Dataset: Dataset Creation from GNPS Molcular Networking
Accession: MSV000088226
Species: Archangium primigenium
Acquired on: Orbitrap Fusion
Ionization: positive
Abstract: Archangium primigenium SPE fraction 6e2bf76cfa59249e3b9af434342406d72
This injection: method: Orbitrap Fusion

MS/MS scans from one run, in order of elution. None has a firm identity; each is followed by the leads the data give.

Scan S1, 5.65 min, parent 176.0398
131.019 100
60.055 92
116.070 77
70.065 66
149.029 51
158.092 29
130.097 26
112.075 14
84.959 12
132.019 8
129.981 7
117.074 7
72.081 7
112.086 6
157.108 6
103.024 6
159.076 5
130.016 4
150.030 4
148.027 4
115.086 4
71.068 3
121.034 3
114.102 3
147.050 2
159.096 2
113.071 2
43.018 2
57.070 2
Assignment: Losses from the precursor: HCN to 149.029, CH3NO to 131.019. No formula scored well. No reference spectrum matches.

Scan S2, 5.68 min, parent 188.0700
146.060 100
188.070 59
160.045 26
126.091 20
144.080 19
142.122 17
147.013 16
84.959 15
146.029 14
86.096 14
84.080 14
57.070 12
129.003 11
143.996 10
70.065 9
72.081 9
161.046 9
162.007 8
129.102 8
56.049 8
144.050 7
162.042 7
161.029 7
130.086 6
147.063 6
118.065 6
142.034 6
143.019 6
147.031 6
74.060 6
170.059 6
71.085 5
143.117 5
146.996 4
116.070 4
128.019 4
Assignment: Ion formula C11H10NO2+; adduct and structure open.

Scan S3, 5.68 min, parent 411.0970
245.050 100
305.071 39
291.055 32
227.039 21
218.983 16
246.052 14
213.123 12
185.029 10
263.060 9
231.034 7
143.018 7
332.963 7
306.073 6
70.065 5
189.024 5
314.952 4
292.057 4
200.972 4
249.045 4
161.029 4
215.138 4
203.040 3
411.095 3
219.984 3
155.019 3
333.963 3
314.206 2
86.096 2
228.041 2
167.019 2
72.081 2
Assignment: Low-mass fragments fit 70.065 C4H8N+. Formula candidates: C15H24ClN2O7S+ (score 0.22, explains 93%). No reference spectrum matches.

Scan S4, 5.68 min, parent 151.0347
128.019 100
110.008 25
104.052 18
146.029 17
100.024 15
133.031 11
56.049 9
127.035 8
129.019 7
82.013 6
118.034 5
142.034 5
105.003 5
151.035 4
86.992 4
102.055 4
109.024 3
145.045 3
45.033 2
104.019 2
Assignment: Likely magnesium adduct ion: MgC5H7N2O2+. (p = 0.56)

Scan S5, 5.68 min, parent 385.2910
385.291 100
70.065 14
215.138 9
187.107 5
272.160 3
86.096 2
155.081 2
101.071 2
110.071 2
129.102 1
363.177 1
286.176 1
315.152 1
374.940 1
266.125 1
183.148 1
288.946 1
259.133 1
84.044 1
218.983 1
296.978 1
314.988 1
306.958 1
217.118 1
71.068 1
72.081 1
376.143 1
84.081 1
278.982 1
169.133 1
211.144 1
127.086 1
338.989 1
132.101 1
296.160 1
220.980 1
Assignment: Low-mass fragments fit 155.081 C7H11N2O2+, 129.102 C6H13N2O+, 110.071 C5H8N3+, 101.071 C4H9N2O+, 86.096 C5H12N+, 84.081 C5H10N+, 84.044 C4H6NO+, 72.081 C4H10N+, 70.065 C4H8N+. Formula candidates: C18H37N6O3+ (score 0.25, explains 62%). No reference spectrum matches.

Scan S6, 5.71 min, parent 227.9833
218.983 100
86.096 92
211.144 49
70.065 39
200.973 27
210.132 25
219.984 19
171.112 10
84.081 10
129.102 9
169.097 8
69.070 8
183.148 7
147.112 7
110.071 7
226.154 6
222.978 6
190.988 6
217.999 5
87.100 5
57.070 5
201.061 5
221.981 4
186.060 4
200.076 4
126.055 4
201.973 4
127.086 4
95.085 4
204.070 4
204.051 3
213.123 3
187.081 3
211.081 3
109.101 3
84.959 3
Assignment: Losses from the precursor: HCN to 200.973. No formula scored well. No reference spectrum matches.

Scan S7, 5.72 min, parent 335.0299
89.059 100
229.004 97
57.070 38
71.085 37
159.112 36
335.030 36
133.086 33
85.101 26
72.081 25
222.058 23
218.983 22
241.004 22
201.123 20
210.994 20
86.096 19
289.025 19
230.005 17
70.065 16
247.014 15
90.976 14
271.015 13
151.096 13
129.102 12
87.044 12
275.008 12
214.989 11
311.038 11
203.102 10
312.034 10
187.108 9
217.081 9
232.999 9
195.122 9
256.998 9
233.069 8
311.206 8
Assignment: Losses from the precursor: CH2O2 to 289.025, C2H4O2 to 275.008, CH2O2 + H2O to 271.015. Low-mass fragments fit 133.086 C6H13O3+, 129.102 C6H13N2O+, 89.059 C4H9O2+, 87.044 C4H7O2+, 86.096 C5H12N+, 85.101 C6H13+, 72.081 C4H10N+, 71.085 C5H11+, 70.065 C4H8N+, 57.070 C4H9+. Formula candidates: C9H16KN2O7S+ (score 0.29, explains 88%). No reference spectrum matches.

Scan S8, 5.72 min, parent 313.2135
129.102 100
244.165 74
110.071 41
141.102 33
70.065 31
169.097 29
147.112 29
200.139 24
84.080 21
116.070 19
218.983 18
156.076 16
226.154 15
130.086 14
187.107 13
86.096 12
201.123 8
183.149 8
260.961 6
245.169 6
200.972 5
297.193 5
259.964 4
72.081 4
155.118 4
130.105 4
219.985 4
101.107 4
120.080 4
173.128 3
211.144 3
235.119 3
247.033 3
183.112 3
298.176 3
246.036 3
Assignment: Low-mass fragments fit 169.097 C8H13N2O2+, 147.112 C6H15N2O2+, 141.102 C7H13N2O+, 130.086 C6H12NO2+, 129.102 C6H13N2O+, 116.070 C5H10NO2+, 110.071 C5H8N3+, 86.096 C5H12N+, 84.080 C5H10N+, 70.065 C4H8N+. No formula scored well. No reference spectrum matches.
